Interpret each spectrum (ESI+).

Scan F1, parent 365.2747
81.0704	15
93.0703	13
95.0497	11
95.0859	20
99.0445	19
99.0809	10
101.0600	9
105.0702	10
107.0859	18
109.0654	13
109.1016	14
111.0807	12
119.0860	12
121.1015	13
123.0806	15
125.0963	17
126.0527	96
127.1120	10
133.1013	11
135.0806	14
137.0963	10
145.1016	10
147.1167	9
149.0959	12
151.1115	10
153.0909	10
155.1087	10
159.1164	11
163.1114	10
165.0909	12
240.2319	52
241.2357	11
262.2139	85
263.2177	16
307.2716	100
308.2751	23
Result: Small ions: 159.1164 C12H15+, 147.1167 C11H15+, 145.1016 C11H13+, 137.0963 C9H13O+, 133.1013 C10H13+, 127.1120 C8H15O+, 121.1015 C9H13+, 119.0860 C9H11+, 111.0807 C7H11O+, 109.1016 C8H13+, 109.0654 C7H9O+, 107.0859 C8H11+, 105.0702 C8H9+, 101.0600 C5H9O2+, 99.0809 C6H11O+, 99.0445 C5H7O2+, 95.0859 C7H11+, 95.0497 C6H7O+, 93.0703 C7H9+, 81.0704 C6H9+. It comes off at 4.3 min.

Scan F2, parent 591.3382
79.0548	8	C6H7+
81.0705	11	C6H9+
83.0497	9	C5H7O+
83.0862	10	C6H11+
93.0703	6	C7H9+
95.0861	15	C7H11+
97.0652	7	C6H9O+
97.1016	24	C7H13+
101.0602	14	C5H9O2+
107.0859	15	C8H11+
111.0444	33	C6H7O2+
123.0807	19
125.0963	45
129.0548	25	C6H9O3+
141.0911	10	C8H13O2+
143.1068	8	C8H15O2+
147.0669	11
151.0753	14	C9H11O2+
153.0910	7	C9H13O2+
155.0703	43	C8H11O3+
171.1038	7
173.0809	100	C8H13O4+
174.0844	8
183.1017	9	C10H15O3+
189.1121	38	C9H17O4+
201.1120	21	C10H17O4+
227.1276	39	C12H19O4+
245.1382	47	C12H21O5+
246.1422	9
369.2283	12	C20H33O6+
373.1854	32	C18H29O8+
374.1889	9
387.2392	14	C20H35O7+
415.2339	13	C21H35O8+
555.3140	7	C29H47O10+ (loss of 2 H2O)
591.3373	17	C29H51O12+ precursor
Result: Tentative composition C29H51O12+. This ion alone may not settle the call. Confidence 0.60. It comes off at 4.3 min.

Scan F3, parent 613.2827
83.0498	1
99.0443	1
101.0602	1	C5H9O2+
107.0859	1
109.0650	1
111.0443	1	C6H7O2+
123.0808	1
125.0962	1
129.0548	1	C6H9O3+
155.0701	4	C8H11O3+
173.0808	4	C8H13O4+
209.1167	1
227.1277	1	C12H19O4+
241.1046	2	C10H18NaO5+
245.1384	1	C12H21O5+
267.1205	1
369.1517	16	C16H26NaO8+
370.1553	4
379.2091	1
395.1674	8	C18H28NaO8+
396.1707	2
441.2091	15	C20H34NaO9+
442.2126	4
467.2247	7	C22H36NaO9+
468.2275	2
541.2246	1	C24H38NaO12+ (loss of C4H8O)
613.2827	100	C28H46NaO13+ precursor
Result: Ion C28H46NaO13+, likely [M+Na]+ of C28H46O13; structure open. Confidence 0.88. It comes off at 4.3 min.

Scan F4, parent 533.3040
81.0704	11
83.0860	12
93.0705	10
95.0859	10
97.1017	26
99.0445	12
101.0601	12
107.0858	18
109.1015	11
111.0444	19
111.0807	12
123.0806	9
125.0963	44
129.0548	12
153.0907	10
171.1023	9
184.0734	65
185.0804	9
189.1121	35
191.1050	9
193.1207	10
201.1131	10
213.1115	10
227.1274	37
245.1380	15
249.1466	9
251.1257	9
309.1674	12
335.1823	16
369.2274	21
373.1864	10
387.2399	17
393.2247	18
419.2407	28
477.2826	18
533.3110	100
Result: Small ions: 171.1023 C9H15O3+, 129.0548 C6H9O3+, 111.0807 C7H11O+, 111.0444 C6H7O2+, 109.1015 C8H13+, 107.0858 C8H11+, 101.0601 C5H9O2+, 99.0445 C5H7O2+, 97.1017 C7H13+, 95.0859 C7H11+, 93.0705 C7H9+, 83.0860 C6H11+, 81.0704 C6H9+. It comes off at 4.3 min.

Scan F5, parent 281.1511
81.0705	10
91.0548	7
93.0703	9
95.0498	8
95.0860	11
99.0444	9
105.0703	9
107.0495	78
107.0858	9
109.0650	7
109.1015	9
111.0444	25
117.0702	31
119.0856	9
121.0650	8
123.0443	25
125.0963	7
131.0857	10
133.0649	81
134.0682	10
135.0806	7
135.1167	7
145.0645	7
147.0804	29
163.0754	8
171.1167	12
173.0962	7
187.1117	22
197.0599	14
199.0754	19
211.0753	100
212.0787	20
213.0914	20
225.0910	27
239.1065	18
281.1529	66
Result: Small ions: 171.1167 C13H15+, 135.1167 C10H15+, 131.0857 C10H11+, 123.0443 C7H7O2+, 121.0650 C8H9O+, 119.0856 C9H11+, 117.0702 C9H9+, 111.0444 C6H7O2+, 109.1015 C8H13+, 109.0650 C7H9O+, 107.0858 C8H11+, 107.0495 C7H7O+, 105.0703 C8H9+, 99.0444 C5H7O2+, 95.0860 C7H11+, 95.0498 C6H7O+, 93.0703 C7H9+, 91.0548 C7H7+, 81.0705 C6H9+. It comes off at 4.3 min.

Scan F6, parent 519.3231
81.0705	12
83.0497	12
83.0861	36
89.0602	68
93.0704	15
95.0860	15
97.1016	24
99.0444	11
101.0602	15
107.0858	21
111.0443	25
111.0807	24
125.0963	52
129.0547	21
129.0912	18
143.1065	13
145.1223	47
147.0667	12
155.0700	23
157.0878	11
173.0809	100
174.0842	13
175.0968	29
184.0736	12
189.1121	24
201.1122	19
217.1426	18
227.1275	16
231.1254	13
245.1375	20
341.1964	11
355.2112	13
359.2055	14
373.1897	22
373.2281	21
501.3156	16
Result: Candidate ion formulas, none certain: C30H48O5P+ 0.56; C32H43N2O4+ 0.21; C29H47N2O4S+ 0.12. Under C30H48O5P+: fragment formulas: 501.3156 C30H46O4P+, 145.1223 C8H17O2+, 143.1065 C8H15O2+, 129.0912 C7H13O2+, 111.0807 C7H11O+, 111.0443 C6H7O2+, 107.0858 C8H11+, 101.0602 C5H9O2+, 99.0444 C5H7O2+, 97.1016 C7H13+, 95.0860 C7H11+, 93.0704 C7H9+, 83.0861 C6H11+, 83.0497 C5H7O+, 81.0705 C6H9+. It comes off at 4.3 min.

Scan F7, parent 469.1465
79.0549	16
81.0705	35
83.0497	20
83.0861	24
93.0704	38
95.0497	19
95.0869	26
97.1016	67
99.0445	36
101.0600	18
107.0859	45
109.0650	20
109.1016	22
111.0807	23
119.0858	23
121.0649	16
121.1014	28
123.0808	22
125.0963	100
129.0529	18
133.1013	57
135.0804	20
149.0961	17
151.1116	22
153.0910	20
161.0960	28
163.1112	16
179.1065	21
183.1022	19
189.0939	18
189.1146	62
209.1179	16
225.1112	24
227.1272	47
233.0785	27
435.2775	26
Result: Small ions: 133.1013 C10H13+, 121.1014 C9H13+, 121.0649 C8H9O+, 119.0858 C9H11+, 111.0807 C7H11O+, 109.1016 C8H13+, 109.0650 C7H9O+, 107.0859 C8H11+, 101.0600 C5H9O2+, 99.0445 C5H7O2+, 97.1016 C7H13+, 95.0497 C6H7O+, 93.0704 C7H9+, 83.0861 C6H11+, 83.0497 C5H7O+, 81.0705 C6H9+, 79.0549 C6H7+. It comes off at 4.3 min.

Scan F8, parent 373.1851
81.0705	2
83.0497	9	C5H7O+
85.0654	2
93.0703	2
95.0861	3
99.0444	2
101.0601	13	C5H9O2+
107.0859	2
109.0652	1
109.1016	2
111.0444	33	C6H7O2+
111.0805	1
112.0479	2
113.0599	2
119.0858	1
121.1013	2
123.0807	2
125.0962	2
127.0755	4
129.0547	17	C6H9O3+
137.0598	1
147.0651	6	C6H11O4+
149.0964	1
155.0702	50	C8H11O3+
155.1055	2
156.0735	5
157.0860	3
173.0809	100	C8H13O4+
174.0842	11
183.1016	5	C10H15O3+
187.0968	2
201.1119	3
227.1278	6	C12H19O4+
229.1417	2
245.1382	5	C12H21O5+
373.1858	28	C18H29O8+ precursor
Result: Ion C18H29O8+, likely [M+H]+ of C18H28O8; structure open. Confidence 0.85. It comes off at 4.3 min.
Ranked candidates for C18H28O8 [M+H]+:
- O=C1CCCCC(=O)OCCOC(=O)CCCCC(=O)OCCCCO1 (in silico), p=12%
- O=C1CCCCC(=O)OCCCCOC(=O)CCC(=O)OCCCCO1 (in silico), p=3%
- something else, p=85%

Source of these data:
Listed for the study as a whole: Homo sapiens, environmental samples
Mass spectrometer: Orbitrap (Q-Exactive)
Preparation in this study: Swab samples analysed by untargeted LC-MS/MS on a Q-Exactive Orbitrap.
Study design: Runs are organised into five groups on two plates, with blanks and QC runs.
This injection: material: swab
